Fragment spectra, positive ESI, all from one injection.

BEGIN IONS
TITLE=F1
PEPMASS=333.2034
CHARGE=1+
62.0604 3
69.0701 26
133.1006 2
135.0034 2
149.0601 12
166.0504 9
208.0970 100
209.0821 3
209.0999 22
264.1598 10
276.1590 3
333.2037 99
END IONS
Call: Tentative composition C18H30NaO4+. This scan alone may not settle the call. It comes off at 5.8 min.

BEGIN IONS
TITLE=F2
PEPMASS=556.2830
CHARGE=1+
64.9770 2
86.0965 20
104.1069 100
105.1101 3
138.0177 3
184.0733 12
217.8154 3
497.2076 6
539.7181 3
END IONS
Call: By mass alone: 104.1069 C5H14NO+, 86.0965 C5H12N+. Commonly read as 104.1069 (choline), though other structures fit. Formula: undetermined. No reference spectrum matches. It comes off at 5.7 min.

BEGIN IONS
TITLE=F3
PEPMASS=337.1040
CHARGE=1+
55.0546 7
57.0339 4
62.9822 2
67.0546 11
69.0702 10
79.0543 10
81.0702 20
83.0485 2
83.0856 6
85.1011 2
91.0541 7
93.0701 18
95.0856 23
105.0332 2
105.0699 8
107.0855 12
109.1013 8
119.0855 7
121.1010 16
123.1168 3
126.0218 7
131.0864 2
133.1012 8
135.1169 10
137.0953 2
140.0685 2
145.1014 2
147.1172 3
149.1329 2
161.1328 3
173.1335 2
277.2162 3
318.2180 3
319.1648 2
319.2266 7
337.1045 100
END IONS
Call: C18H18NaO5+; most likely C18H18O5 as [M+Na]+. No structure assigned. It comes off at 5.8 min.
Fragment ions: 55.0546 C4H7+; 57.0339 C3H5O+; 67.0546 C5H7+; 69.0702 C5H9+; 79.0543 C6H7+; 81.0702 C6H9+; 83.0485 C5H7O+; 83.0856 C6H11+; 85.1011 C6H13+; 91.0541 C7H7+; 93.0701 C7H9+; 95.0856 C7H11+; 105.0332 C7H5O+; 105.0699 C8H9+; 107.0855 C8H11+; 109.1013 C8H13+; 119.0855 C9H11+; 121.1010 C9H13+; 131.0864 C10H11+; 133.1012 C10H13+; 135.1169 C10H15+; 137.0953 C9H13O+; 145.1014 C11H13+; 147.1172 C11H15+; 337.1045 C18H18NaO5+ (precursor)

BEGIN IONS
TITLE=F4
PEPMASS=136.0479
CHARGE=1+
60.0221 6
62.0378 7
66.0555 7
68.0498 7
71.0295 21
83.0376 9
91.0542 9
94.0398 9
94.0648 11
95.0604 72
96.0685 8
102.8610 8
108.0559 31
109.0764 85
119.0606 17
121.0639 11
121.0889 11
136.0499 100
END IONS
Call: The ion is C4H7N3NaO+. This ion alone may not settle the call. It comes off at 5.8 min.

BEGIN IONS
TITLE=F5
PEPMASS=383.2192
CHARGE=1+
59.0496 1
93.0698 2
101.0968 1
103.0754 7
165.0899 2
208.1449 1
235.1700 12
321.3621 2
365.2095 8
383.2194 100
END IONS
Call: Tentative composition C22H32NaO4+. It comes off at 5.8 min.
Fragment ions: 59.0496 C3H7O+; 93.0698 C7H9+; 101.0968 C6H13O+; 103.0754 C5H11O2+; 208.1449 C13H20O2+•; 235.1700 C15H23O2+; 365.2095 C22H30NaO3+ (loss of H2O); 383.2194 C22H32NaO4+ (precursor)

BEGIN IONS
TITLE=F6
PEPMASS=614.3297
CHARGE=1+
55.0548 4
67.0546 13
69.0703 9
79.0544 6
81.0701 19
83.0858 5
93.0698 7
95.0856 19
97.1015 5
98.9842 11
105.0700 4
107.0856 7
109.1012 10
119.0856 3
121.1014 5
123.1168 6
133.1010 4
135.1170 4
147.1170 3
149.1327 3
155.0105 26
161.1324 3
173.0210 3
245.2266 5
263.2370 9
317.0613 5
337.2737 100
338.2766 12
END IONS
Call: Tentatively the lipid LPI 18:2 (C27H49O12P, [M+NH4]+). It comes off at 5.9 min.
Fragment ions: 67.0546 C5H7+; 69.0703 C5H9+; 79.0544 C6H7+; 81.0701 C6H9+; 83.0858 C6H11+; 93.0698 C7H9+; 95.0856 C7H11+; 97.1015 C7H13+; 98.9842 H4O4P+; 107.0856 C8H11+; 109.1012 C8H13+; 121.1014 C9H13+; 123.1168 C9H15+; 133.1010 C10H13+; 135.1170 C10H15+; 155.0105 C3H8O5P+; 245.2266 C18H29+; 263.2370 C18H31O+; 337.2737 C21H37O3+

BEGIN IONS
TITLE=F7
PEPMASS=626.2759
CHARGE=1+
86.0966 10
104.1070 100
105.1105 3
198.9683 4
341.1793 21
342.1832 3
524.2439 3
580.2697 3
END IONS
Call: By mass alone: 104.1070 C5H14NO+, 86.0966 C5H12N+. Commonly read as 104.1070 (choline), though other structures fit. Formula: undetermined. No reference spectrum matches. It comes off at 5.7 min.

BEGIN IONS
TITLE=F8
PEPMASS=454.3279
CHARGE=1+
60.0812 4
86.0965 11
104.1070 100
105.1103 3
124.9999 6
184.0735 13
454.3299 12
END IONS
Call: Probably LPC O-14:0, C22H48NO6P, as [M+H]+. It comes off at 5.7 min.
Fragment ions: 60.0812 C3H10N+; 86.0965 C5H12N+; 104.1070 C5H14NO+; 124.9999 C2H6O4P+; 184.0735 C5H15NO4P+; 454.3299 C22H49NO6P+ (precursor)

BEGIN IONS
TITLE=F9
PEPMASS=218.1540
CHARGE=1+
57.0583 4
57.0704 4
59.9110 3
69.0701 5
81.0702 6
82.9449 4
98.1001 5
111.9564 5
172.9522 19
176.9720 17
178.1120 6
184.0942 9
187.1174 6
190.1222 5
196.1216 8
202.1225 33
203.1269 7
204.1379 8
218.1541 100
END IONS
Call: Tentative composition C14H20NO+. It comes off at 5.8 min.

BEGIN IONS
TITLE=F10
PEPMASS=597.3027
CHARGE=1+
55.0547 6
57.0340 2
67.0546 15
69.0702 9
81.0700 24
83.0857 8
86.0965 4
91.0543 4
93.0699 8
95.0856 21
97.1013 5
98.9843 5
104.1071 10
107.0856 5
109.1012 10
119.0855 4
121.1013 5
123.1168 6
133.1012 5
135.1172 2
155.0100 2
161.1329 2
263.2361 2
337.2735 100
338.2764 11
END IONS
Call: Tentatively the lipid LPI 18:2 (C27H49O12P, [M+H]+). It comes off at 5.7 min.
Fragment ions: 55.0547 C4H7+; 67.0546 C5H7+; 69.0702 C5H9+; 81.0700 C6H9+; 83.0857 C6H11+; 93.0699 C7H9+; 95.0856 C7H11+; 97.1013 C7H13+; 98.9843 H4O4P+; 107.0856 C8H11+; 109.1012 C8H13+; 119.0855 C9H11+; 121.1013 C9H13+; 123.1168 C9H15+; 133.1012 C10H13+; 337.2735 C21H37O3+

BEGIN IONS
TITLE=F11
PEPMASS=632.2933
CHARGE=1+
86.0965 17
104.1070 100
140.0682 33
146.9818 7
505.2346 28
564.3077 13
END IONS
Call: By mass alone: 104.1070 C5H14NO+, 86.0965 C5H12N+. Commonly read as 104.1070 (choline), 86.0965 (leucine or isoleucine immonium), though other structures fit. Formula: undetermined. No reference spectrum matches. It comes off at 5.8 min.

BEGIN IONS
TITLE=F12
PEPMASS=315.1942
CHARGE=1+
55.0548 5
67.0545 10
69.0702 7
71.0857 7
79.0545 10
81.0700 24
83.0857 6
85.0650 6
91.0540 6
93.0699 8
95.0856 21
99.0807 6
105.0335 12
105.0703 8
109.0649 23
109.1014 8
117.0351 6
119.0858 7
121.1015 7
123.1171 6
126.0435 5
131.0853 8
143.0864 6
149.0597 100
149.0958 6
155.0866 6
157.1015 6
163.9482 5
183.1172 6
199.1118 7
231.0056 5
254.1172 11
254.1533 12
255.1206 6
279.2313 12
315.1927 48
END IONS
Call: Tentative composition C18H28NaO3+. This ion alone may not settle the call. It comes off at 5.8 min.
Fragment ions: 55.0548 C4H7+; 67.0545 C5H7+; 69.0702 C5H9+; 71.0857 C5H11+; 79.0545 C6H7+; 81.0700 C6H9+; 83.0857 C6H11+; 85.0650 C5H9O+; 91.0540 C7H7+; 93.0699 C7H9+; 95.0856 C7H11+; 99.0807 C6H11O+; 105.0335 C7H5O+; 105.0703 C8H9+; 109.0649 C7H9O+; 109.1014 C8H13+; 119.0858 C9H11+; 121.1015 C9H13+; 123.1171 C9H15+; 131.0853 C10H11+; 143.0864 C11H11+; 149.0597 C9H9O2+; 149.0958 C10H13O+; 157.1015 C12H13+; 315.1927 C18H28NaO3+ (precursor)

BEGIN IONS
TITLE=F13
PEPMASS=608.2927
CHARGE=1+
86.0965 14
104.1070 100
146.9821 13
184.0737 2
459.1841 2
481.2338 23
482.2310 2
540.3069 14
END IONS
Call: By mass alone: 104.1070 C5H14NO+, 86.0965 C5H12N+. Commonly read as 104.1070 (choline), though other structures fit. Formula: undetermined. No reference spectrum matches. It comes off at 5.7 min.

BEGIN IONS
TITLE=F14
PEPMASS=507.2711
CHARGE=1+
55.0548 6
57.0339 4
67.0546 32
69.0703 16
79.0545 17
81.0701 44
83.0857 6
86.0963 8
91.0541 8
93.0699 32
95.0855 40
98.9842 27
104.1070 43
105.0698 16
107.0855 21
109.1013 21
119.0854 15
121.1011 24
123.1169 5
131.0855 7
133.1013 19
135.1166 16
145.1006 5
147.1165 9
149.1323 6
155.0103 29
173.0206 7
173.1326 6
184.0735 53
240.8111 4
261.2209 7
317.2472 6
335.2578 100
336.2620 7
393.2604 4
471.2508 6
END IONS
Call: By mass alone: 173.1326 C13H17+, 149.1323 C11H17+, 147.1165 C11H15+, 145.1006 C11H13+, 135.1166 C10H15+, 133.1013 C10H13+, 131.0855 C10H11+, 121.1011 C9H13+, 119.0854 C9H11+, 109.1013 C8H13+, 107.0855 C8H11+, 105.0698 C8H9+, 104.1070 C5H14NO+, 95.0855 C7H11+, 93.0699 C7H9+, 91.0541 C7H7+, 86.0963 C5H12N+, 83.0857 C6H11+, 81.0701 C6H9+, 79.0545 C6H7+, 69.0703 C5H9+, 67.0546 C5H7+, 55.0548 C4H7+. Commonly read as 104.1070 (choline), though other structures fit. Formula: undetermined. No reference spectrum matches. It comes off at 5.8 min.

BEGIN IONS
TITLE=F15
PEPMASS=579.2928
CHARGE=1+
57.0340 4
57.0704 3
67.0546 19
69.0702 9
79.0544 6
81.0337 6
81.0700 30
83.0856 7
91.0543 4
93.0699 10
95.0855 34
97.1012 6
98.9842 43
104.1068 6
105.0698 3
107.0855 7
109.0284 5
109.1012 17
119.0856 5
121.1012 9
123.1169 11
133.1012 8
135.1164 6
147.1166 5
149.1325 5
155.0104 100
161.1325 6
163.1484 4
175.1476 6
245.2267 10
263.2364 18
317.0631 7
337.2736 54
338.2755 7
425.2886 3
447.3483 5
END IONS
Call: Tentative composition C27H48O11P+. Likely class: Glycerophospholipids. It comes off at 5.8 min.
Fragment ions: 67.0546 C5H7+; 69.0702 C5H9+; 79.0544 C6H7+; 81.0337 C5H5O+; 81.0700 C6H9+; 83.0856 C6H11+; 93.0699 C7H9+; 95.0855 C7H11+; 97.1012 C7H13+; 98.9842 H4O4P+; 107.0855 C8H11+; 109.0284 C6H5O2+; 109.1012 C8H13+; 119.0856 C9H11+; 121.1012 C9H13+; 123.1169 C9H15+; 133.1012 C10H13+; 135.1164 C10H15+; 147.1166 C11H15+; 149.1325 C11H17+; 155.0104 C3H8O5P+; 161.1325 C12H17+; 163.1484 C12H19+; 175.1476 C13H19+; 245.2267 C18H29+; 263.2364 C18H31O+; 317.0631 C9H18O10P+; 337.2736 C21H37O3+

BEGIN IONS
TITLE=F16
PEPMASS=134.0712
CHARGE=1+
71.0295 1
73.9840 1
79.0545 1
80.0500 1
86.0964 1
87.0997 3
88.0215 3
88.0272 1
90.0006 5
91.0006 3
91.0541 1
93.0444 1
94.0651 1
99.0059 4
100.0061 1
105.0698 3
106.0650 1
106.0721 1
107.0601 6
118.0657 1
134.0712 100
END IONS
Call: C7H8N3+; most likely C7H7N3 as [M+H]+. No structure assigned. It comes off at 5.8 min.
